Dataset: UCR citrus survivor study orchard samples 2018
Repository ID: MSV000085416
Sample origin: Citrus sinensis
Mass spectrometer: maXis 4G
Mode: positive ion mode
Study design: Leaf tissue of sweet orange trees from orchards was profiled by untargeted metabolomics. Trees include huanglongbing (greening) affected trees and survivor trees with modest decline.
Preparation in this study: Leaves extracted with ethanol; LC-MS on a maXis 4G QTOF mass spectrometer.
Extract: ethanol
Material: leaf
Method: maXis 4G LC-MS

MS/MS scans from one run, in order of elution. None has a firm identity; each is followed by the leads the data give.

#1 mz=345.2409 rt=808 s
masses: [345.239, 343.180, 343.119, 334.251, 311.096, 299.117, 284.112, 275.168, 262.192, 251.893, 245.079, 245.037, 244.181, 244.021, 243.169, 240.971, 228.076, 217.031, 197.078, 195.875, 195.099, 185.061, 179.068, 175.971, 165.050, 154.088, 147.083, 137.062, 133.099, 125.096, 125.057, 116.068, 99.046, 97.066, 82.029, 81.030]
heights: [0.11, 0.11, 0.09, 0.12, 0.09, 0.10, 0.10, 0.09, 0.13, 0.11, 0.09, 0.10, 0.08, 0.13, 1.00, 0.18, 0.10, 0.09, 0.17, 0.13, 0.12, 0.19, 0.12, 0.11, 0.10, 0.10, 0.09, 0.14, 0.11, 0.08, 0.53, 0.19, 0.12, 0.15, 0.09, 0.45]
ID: Ion formula probably C20H34NaO3+. This scan alone may not settle the call. Much of the strong signal is not assigned to this ion.

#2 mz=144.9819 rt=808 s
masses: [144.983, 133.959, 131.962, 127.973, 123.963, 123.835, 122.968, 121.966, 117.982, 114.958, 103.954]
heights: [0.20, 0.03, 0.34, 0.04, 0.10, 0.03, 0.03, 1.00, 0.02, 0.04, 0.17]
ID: Reads as inorganic or metal-containing ion.

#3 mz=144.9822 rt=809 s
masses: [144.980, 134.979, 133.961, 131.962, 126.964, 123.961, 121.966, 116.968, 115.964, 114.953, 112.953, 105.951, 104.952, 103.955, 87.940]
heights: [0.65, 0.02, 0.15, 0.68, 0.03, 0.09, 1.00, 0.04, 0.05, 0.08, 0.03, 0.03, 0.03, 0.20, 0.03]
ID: Reads as inorganic or metal-containing ion.

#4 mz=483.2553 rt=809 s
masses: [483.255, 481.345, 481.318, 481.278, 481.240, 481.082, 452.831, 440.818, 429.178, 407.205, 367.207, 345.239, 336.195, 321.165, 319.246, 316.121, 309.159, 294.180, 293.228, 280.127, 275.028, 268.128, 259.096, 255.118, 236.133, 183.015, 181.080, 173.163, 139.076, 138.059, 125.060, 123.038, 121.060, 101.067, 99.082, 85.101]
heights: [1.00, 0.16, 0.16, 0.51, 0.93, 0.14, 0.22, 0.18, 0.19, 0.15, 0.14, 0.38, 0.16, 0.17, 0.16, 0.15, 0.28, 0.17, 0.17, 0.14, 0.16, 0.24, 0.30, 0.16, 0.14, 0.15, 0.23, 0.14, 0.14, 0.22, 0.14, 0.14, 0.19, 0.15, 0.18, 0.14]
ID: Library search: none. No confident formula. Fragments with one fitting formula: 139.076 C8H11O2+, 125.060 C7H9O2+, 85.101 C6H13+.

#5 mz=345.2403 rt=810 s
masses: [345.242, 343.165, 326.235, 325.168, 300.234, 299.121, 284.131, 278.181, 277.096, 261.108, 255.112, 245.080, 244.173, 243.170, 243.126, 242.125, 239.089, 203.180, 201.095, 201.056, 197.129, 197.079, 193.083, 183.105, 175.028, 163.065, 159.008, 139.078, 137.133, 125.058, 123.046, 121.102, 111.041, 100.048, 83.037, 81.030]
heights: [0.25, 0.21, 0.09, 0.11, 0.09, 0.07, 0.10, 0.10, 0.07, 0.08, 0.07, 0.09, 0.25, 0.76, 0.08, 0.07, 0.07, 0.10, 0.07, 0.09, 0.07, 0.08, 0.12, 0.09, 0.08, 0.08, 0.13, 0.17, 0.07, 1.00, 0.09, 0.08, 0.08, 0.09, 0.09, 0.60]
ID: Ion formula probably C20H34NaO3+.

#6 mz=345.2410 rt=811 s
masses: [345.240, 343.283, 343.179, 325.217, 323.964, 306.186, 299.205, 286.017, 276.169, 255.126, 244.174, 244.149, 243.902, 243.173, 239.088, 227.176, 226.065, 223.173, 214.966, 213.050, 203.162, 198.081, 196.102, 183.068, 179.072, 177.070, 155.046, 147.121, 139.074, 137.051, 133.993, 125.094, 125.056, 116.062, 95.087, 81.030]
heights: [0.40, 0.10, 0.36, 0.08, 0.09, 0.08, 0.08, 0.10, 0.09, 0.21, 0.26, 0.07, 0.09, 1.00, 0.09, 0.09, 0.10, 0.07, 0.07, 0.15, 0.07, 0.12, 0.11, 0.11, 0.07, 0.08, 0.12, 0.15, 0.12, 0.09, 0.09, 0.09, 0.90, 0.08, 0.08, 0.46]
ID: Ion formula probably C20H34NaO3+. This scan alone may not settle the call.
Fragment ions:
- 345.240 = C20H34NaO3+ (precursor)
- 243.173 = C15H24NaO+
- 139.074 = C6H12NaO2+
- 125.094 = C6H14NaO+
- 125.056 = C5H10NaO2+
- 81.030 = C3H6NaO+

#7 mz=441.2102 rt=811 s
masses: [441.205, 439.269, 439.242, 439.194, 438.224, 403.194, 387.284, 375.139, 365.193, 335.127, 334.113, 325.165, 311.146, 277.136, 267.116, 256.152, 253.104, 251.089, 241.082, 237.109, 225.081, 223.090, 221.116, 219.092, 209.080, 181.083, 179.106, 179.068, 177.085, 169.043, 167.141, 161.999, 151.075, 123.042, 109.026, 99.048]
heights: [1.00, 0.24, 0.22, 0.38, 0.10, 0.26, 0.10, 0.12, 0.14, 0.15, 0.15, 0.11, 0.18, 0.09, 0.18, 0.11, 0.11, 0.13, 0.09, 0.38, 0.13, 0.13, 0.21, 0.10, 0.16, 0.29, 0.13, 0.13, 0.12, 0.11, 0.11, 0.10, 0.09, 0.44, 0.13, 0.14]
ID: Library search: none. No confident formula.

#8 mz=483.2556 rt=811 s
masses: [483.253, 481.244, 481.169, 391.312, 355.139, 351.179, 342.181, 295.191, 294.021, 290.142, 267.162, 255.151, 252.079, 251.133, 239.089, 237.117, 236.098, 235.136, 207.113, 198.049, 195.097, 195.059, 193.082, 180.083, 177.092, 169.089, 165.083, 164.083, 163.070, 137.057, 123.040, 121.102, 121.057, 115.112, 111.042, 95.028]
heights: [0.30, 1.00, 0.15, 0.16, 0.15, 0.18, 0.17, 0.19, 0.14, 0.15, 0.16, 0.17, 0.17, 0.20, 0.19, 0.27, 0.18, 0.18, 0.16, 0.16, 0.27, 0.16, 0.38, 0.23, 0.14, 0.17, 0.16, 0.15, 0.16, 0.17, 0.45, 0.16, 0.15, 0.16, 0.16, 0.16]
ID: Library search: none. No confident formula. Fragments with one fitting formula: 121.102 C9H13+, 115.112 C7H15O+.

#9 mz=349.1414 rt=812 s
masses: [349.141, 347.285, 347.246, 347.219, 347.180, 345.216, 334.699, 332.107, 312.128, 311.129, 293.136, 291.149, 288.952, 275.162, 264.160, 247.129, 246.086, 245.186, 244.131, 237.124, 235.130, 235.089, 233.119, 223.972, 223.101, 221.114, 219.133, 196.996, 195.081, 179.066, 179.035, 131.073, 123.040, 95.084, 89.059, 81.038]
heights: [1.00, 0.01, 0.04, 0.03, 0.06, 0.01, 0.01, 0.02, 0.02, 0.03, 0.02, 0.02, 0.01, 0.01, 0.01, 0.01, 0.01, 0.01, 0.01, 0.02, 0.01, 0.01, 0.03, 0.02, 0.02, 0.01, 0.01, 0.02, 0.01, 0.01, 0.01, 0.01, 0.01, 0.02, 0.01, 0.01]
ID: The ion is C20H22NaO4+. This ion alone may not settle the call.

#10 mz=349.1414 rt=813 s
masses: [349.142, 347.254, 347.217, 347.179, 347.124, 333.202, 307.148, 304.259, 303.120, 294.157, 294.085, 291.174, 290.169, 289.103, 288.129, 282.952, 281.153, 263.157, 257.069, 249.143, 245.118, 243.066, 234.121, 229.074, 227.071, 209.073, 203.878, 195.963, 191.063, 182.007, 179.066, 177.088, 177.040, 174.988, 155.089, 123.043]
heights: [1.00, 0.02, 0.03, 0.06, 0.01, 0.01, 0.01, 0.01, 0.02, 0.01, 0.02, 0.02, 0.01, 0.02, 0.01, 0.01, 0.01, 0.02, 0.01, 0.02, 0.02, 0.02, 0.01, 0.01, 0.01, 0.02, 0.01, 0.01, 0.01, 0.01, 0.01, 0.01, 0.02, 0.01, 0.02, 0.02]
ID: The ion is C20H22NaO4+. This ion alone may not settle the call.

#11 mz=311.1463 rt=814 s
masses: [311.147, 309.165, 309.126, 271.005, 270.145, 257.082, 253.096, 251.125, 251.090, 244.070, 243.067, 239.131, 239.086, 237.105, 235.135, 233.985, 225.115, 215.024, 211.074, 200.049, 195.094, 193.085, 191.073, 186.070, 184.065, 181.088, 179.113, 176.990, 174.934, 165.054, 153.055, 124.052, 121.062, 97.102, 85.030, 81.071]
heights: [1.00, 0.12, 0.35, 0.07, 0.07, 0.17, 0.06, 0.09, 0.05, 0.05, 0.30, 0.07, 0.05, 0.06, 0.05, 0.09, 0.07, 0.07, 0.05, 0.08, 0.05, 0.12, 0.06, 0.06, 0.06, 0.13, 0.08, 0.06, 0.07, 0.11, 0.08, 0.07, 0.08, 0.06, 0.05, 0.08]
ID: Ion formula probably C14H24NaO6+.

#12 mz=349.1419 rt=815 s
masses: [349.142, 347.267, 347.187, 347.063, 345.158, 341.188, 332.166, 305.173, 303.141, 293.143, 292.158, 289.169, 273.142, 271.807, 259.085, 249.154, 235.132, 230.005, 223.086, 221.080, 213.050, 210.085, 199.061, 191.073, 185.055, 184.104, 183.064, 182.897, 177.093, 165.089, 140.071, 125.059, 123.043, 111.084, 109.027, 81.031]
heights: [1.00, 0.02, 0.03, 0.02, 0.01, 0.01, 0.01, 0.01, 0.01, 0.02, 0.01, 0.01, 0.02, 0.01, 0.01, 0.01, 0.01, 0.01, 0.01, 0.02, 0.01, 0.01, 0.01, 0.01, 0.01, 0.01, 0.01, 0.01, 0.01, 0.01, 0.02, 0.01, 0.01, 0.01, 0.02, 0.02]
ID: Ion formula probably C20H22NaO4+. This ion alone may not settle the call.

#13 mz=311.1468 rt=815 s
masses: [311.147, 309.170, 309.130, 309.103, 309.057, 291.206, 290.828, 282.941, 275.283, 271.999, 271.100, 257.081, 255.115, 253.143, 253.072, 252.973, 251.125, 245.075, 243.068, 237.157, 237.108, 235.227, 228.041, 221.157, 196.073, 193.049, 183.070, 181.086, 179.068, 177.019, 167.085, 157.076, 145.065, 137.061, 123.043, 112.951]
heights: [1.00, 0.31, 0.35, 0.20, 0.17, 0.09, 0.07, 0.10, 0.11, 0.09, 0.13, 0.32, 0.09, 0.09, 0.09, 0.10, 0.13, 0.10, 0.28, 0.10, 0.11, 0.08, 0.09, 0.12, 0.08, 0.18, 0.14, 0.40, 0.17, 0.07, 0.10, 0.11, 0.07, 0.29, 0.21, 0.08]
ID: Ion formula probably C14H24NaO6+.

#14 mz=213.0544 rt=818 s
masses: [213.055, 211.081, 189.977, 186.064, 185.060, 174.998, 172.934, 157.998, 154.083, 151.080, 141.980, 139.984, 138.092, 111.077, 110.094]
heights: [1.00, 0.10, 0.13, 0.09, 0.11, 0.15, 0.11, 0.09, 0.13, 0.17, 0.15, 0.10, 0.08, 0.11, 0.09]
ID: Ion formula probably C13H9O3+. This scan alone may not settle the call.

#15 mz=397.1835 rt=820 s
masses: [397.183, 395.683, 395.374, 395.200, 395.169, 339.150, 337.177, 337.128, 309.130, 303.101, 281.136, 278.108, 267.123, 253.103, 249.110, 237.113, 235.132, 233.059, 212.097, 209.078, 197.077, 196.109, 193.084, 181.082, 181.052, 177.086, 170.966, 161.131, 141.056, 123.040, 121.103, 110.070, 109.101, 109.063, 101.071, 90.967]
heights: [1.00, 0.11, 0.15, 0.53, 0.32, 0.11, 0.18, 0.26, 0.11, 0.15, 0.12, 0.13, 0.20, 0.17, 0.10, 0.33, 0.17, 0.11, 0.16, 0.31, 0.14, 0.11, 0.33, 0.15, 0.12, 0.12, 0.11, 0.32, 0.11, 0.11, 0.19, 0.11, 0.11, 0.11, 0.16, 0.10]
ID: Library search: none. No confident formula. Losses from the precursor: C6H10O5 to 235.132. Fragments with one fitting formula: 109.101 C8H13+, 101.071 C4H9N2O+.

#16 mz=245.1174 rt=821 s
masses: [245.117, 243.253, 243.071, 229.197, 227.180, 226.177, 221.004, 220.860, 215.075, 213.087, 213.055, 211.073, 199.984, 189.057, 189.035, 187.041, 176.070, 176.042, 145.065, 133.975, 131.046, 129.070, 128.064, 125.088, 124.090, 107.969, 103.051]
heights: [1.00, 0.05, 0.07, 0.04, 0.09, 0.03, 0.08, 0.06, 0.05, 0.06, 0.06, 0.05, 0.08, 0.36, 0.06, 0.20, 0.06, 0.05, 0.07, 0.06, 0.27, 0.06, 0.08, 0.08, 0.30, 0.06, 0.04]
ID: Ion formula probably C15H17O3+.
